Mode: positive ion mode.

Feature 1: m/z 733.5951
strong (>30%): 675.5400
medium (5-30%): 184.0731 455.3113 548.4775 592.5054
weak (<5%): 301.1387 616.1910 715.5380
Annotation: Candidate ion formulas, none certain: C40H81N2O9+ (score 0.13, explains 90%). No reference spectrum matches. Observed at 5.1 min.

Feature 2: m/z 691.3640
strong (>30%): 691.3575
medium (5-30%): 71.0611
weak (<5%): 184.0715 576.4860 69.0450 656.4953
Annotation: Small ions: 71.0611 C3H7N2+, 69.0450 C3H5N2+. No confident formula. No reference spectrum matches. Observed at 4.7 min.

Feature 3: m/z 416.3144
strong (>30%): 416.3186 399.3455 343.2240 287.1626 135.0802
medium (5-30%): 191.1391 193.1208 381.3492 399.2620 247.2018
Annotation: No confident formula. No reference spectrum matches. Observed at 4.3 min.

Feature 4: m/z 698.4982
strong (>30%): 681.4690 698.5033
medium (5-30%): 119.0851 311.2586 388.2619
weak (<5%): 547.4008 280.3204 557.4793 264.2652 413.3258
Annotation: Precursor loses NH3 to 681.4690. Small ions: 119.0851 C9H11+. No confident formula. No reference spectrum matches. Observed at 6.1 min.

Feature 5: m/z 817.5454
strong (>30%): 817.5457 [C48H73N4O7+ (precursor)] 688.3947 [C40H54N3O7+]
medium (5-30%): 632.3324 [C36H46N3O7+] 744.4607 [C44H62N3O7+ (loss of C4H11N)] 576.2671 [C32H38N3O7+] 219.1737 [C15H23O+] 163.1107 [C11H15O+] 800.5245 [C48H70N3O7+ (loss of NH3)]
weak (<5%): 470.2284 [C25H32N3O6+] 526.2913 [C29H40N3O6+]
Annotation: Ion formula probably C48H73N4O7+. A better scan would help confirm this. Observed at 5.1 min.

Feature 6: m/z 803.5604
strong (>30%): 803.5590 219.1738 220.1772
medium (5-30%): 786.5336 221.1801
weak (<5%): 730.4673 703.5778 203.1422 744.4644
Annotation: Tentatively Irganox 3114, CC(C)(C)c1cc(Cn2c(=O)n(Cc3cc(C(C)(C)C)c(O)c(C(C)(C)C)c3)c(=O)n(Cc3cc(C(C)(C)C)c(O)c(C(C)(C)C)c3)c2=O)cc(C(C)(C)C)c1O (C48H69N3O6, [M+NH4]+). Likely class: Benzene and substituted derivatives. The selected precursor is its M+2 isotope peak. Observed at 5.7 min.

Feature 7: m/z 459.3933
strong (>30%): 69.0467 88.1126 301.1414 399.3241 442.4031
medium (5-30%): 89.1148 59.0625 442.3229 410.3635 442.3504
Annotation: Ion formula probably C29H51N2O2+. This ion alone may not settle the call. Observed at 4.2 min.

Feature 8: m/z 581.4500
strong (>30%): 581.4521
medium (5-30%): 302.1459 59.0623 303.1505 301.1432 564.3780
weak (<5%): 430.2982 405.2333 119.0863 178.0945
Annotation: Small ions: 119.0863 C9H11+. No confident formula. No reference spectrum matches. Observed at 4.8 min.

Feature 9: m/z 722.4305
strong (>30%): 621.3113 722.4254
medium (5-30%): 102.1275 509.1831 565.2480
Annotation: Small ions: 102.1275 C6H16N+. Candidate ion formulas, none certain: C35H64NO14+ (score 0.13, explains 95%). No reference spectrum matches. Observed at 4.7 min.

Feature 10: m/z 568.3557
strong (>30%): 551.3284 [C34H48O4P+ (loss of NH3)] 439.2018 [C26H32O4P+] 495.2694
medium (5-30%): 383.1402 [C22H24O4P+] 327.0792 [C18H16O4P+] 568.3543 [C34H51NO4P+ (precursor)]
Annotation: Ion C34H51NO4P+, likely [M+NH4]+ of C34H47O4P; structure open. Observed at 5.6 min.
Structure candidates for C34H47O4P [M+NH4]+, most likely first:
- bis(2,4-ditert-butylphenyl) phenyl phosphate, CC(C)(C)c1ccc(OP(=O)(Oc2ccccc2)Oc2ccc(C(C)(C)C)cc2C(C)(C)C)c(C(C)(C)C)c1 (0.22)
- CC(C)(C)c1ccc(OP(=O)(Oc2ccc(C(C)(C)C)cc2)Oc2ccc(C(C)(C)C)cc2C(C)(C)C)cc1 (in silico) (0.12)
- something else (0.66)

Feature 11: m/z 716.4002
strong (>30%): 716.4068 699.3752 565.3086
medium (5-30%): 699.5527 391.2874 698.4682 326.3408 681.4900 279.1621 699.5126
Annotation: Precursor loses NH3 to 699.3752. No confident formula. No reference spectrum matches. Observed at 4.2 min.

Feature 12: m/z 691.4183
strong (>30%): 413.2650 [C24H38NaO4+] 691.4156 [C40H60NaO8+ (precursor)]
medium (5-30%): 301.1403 [C16H22NaO4+] 184.0725 [C9H12O4+•]
weak (<5%): 185.0763
Annotation: Ion C40H60NaO8+, likely [M+Na]+ of C40H60O8; structure open. Observed at 5.0 min.

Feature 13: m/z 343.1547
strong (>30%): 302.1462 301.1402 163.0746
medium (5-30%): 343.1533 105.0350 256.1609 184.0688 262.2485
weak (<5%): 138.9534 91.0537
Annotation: Ion formula probably C20H23O5+. Much of the strong signal is not assigned to this ion. Observed at 5.2 min.

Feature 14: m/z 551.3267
strong (>30%): 551.3278 [C34H48O4P+ (precursor)] 439.2007 [C26H32O4P+] 495.2645 [C30H40O4P+ (loss of C4H8)] 383.1403 [C22H24O4P+]
medium (5-30%): 327.0796 [C18H16O4P+]
weak (<5%): 239.2387 533.4788
Annotation: Tentatively bis(2,4-ditert-butylphenyl) phenyl phosphate, CC(C)(C)c1ccc(OP(=O)(Oc2ccccc2)Oc2ccc(C(C)(C)C)cc2C(C)(C)C)c(C(C)(C)C)c1 (C34H47O4P, [M+H]+). Likely class: Organic phosphoric acids and derivatives. Observed at 5.6 min.
Structure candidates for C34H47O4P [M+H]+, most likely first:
- bis(2,4-ditert-butylphenyl) phenyl phosphate, CC(C)(C)c1ccc(OP(=O)(Oc2ccccc2)Oc2ccc(C(C)(C)C)cc2C(C)(C)C)c(C(C)(C)C)c1 (0.55)
- something else (0.45)

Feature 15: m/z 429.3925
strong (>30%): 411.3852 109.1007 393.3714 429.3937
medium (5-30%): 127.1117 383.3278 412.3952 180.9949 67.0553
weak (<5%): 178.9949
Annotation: Precursor loses 2 H2O to 393.3714. Candidate ion formulas, none certain: C26H53O4+ (score 0.91, explains 48%). Top candidate: [M+H]+ of C26H52O4. If C26H53O4+: main product ions: 411.3852 C26H51O3+, 393.3714 C26H49O2+, 127.1117 C8H15O+, 109.1007 C8H13+. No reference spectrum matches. Observed at 4.6 min.

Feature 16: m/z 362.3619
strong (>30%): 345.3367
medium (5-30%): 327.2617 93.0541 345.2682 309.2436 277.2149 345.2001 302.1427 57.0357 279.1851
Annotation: Small ions: 93.0541 C3H9O3+. No confident formula. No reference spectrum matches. Observed at 4.3 min.

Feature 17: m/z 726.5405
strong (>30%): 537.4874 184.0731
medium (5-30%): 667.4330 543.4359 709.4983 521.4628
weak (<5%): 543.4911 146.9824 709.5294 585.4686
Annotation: Ion formula probably C39H78NNaO7P+. The call may need more than this one scan. Observed at 5.6 min.

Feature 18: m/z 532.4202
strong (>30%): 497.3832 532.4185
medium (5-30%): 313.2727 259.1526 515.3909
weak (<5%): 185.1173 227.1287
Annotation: Precursor loses H2O + NH3 to 497.3832. Candidate ion formulas, none certain: C29H58NO7+ (score 0.90, explains 83%). Top candidate: [M+NH4]+ of C29H54O7. If C29H58NO7+: assigned ions: 515.3909 C29H55O7+, 497.3832 C29H53O6+, 313.2727 C19H37O3+, 259.1526 C13H23O5+. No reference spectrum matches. Observed at 4.2 min.

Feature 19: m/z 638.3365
strong (>30%): 621.3109 [C33H51O7P2+ (loss of NH3)]
medium (5-30%): 509.1866 [C25H35O7P2+] 638.3369 [C33H54NO7P2+ (precursor)] 565.2477 [C29H43O7P2+ (loss of C4H11N)] 453.1230 [C21H27O7P2+]
weak (<5%): 335.1772 279.1131 223.0504 271.2060
Annotation: Ion formula probably C33H54NO7P2+. Observed at 4.6 min.
Structure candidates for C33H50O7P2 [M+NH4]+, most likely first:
- CC(C)(C)c1ccc(OP2OCC3(CO2)COP(=O)(Oc2ccc(C(C)(C)C)cc2C(C)(C)C)OC3)c(C(C)(C)C)c1 (0.39)
- something else (0.61)

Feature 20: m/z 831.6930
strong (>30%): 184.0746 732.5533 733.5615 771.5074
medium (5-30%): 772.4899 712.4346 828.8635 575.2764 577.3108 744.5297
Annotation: Ion formula probably C47H96N2O7P+. A better scan would help confirm this. Observed at 5.9 min.

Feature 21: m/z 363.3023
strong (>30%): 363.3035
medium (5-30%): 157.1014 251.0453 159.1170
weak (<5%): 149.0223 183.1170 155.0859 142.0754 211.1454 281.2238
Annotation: Small ions: 159.1170 C12H15+, 157.1014 C12H13+, 155.0859 C12H11+. No confident formula. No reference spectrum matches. Observed at 4.5 min.

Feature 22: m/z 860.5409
strong (>30%): 860.5523 [C48H79NO10P+ (precursor)] 361.2738 [C23H37O3+] 385.2745 [C25H37O3+]
medium (5-30%): 843.5255 387.2878 [C25H39O3+] 359.2567 [C23H35O3+] 802.5942
weak (<5%): 800.4302 825.4926 804.4975
Annotation: Ion C48H79NO10P+, likely [M+NH4]+ of C48H75O10P; structure open. Likely class: Glycerophospholipids. Observed at 4.6 min.

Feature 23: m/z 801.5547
strong (>30%): 219.1738 [C15H23O+] 801.5527 [C48H73N4O6+ (precursor)] 784.5263 [C48H70N3O6+ (loss of NH3)]
medium (5-30%): 728.4660 [C44H62N3O6+ (loss of C4H11N)] 203.1426 [C14H19O+] 220.1446 [C12H18N3O+]
weak (<5%): 220.0280 672.4017 798.9897 566.3577
Annotation: Tentatively Irganox 3114, CC(C)(C)c1cc(Cn2c(=O)n(Cc3cc(C(C)(C)C)c(O)c(C(C)(C)C)c3)c(=O)n(Cc3cc(C(C)(C)C)c(O)c(C(C)(C)C)c3)c2=O)cc(C(C)(C)C)c1O (C48H69N3O6, [M+NH4]+). Likely class: Benzene and substituted derivatives. Observed at 5.7 min.
Structure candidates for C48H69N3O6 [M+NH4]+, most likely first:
- Irganox 3114, CC(C)(C)c1cc(Cn2c(=O)n(Cc3cc(C(C)(C)C)c(O)c(C(C)(C)C)c3)c(=O)n(Cc3cc(C(C)(C)C)c(O)c(C(C)(C)C)c3)c2=O)cc(C(C)(C)C)c1O (0.66)
- something else (0.34)

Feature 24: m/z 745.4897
strong (>30%): 745.4915 [C44H65N4O6+ (precursor)] 219.1740 [C15H23O+]
medium (5-30%): 728.4627 [C44H62N3O6+ (loss of NH3)]
weak (<5%): 163.1105 672.4055 203.1405
Annotation: Tentatively CC(C)(C)c1cc(Cn2c(=O)n(Cc3cc(C(C)(C)C)c(O)c(C(C)(C)C)c3)c(=O)n(Cc3cc(C(C)(C)C)c(O)c(C(C)(C)C)c3)c2=O)ccc1O (C44H61N3O6, [M+NH4]+). Likely class: Benzene and substituted derivatives. Observed at 4.3 min.
Structure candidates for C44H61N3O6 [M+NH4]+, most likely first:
- CC(C)(C)c1cc(Cn2c(=O)n(Cc3cc(C(C)(C)C)c(O)c(C(C)(C)C)c3)c(=O)n(Cc3cc(C(C)(C)C)c(O)c(C(C)(C)C)c3)c2=O)ccc1O (0.67)
- something else (0.33)

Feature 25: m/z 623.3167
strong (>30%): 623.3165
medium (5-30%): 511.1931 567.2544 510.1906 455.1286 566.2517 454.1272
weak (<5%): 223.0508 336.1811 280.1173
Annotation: Ion formula probably C33H51O7P2+. The selected precursor is its M+2 isotope peak. Observed at 4.7 min.

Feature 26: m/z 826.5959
strong (>30%): 826.5941 [C46H85NO9P+ (precursor)]
medium (5-30%): 808.5799 [C46H83NO8P+ (loss of H2O)] 184.0713
weak (<5%): 361.2722 [C23H37O3+] 386.2736 362.2735 385.2696 [C18H42O6P+] 641.4996 667.5155 808.4779
Annotation: Probably PC 38:4;O, C46H84NO9P, as [M+H]+. Observed at 4.7 min.

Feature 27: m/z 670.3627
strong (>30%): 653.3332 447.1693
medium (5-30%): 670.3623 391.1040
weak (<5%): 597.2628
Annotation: Precursor loses NH3 to 653.3332. Candidate ion formulas, none certain: C34H56NO10S+ (score 0.43, explains 100%); C41H47F3N3O2+ (score 0.09, explains 100%). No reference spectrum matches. Observed at 4.3 min.

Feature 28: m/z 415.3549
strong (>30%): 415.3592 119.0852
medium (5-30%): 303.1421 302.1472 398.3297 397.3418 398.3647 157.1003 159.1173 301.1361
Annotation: Small ions: 159.1173 C12H15+, 157.1003 C12H13+, 119.0852 C9H11+. No confident formula. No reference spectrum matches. Observed at 4.2 min.

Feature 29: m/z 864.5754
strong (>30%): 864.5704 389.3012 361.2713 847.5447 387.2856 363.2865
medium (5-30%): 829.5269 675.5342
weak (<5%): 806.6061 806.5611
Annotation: Ion formula probably C48H83NO10P+. A better scan would help confirm this. Observed at 5.2 min.

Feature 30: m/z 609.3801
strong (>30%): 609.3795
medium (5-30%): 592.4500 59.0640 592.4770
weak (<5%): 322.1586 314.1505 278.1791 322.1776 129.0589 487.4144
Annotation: Ion formula probably C36H54N2O4P+. This ion alone may not settle the call. Observed at 5.6 min.

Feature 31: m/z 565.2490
strong (>30%): 565.2469 [C29H43O7P2+ (precursor)] 509.1848 [C25H35O7P2+ (loss of C4H8)]
medium (5-30%): 453.1218 [C21H27O7P2+] 223.0507 279.1139 [C15H20O3P+] 335.1743 [C12H33O6P2+]
weak (<5%): 271.2044 [C19H27O+] 397.0591 [C17H19O7P2+] 215.1405 431.3366
Annotation: Ion formula probably C29H43O7P2+. Observed at 4.7 min.

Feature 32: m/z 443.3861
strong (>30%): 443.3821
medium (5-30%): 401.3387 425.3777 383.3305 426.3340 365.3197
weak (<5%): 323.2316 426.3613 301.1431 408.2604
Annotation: Precursor loses C3H6 to 401.3387. Candidate ion formulas, none certain: C30H51O2+ (score 0.50, explains 42%). If C30H51O2+: assigned ions: 425.3777 C30H49O+, 401.3387 C27H45O2+, 383.3305 C27H43O+, 365.3197 C27H41+. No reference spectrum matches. Observed at 4.1 min.

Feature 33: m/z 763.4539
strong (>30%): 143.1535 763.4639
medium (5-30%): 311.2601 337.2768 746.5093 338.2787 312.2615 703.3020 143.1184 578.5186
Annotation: Small ions: 143.1535 C8H19N2+, 143.1184 C7H15N2O+. No confident formula. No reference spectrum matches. Observed at 4.7 min.

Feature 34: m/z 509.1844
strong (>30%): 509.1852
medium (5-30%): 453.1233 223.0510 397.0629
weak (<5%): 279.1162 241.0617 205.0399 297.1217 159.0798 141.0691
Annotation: Reads as metal adduct ion. Observed at 4.7 min.

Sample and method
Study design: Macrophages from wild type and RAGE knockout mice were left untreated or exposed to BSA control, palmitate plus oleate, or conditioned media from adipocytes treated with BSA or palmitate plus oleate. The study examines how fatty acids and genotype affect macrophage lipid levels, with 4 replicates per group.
Method: QTOF positive mode
Run type: pooled QC
Project: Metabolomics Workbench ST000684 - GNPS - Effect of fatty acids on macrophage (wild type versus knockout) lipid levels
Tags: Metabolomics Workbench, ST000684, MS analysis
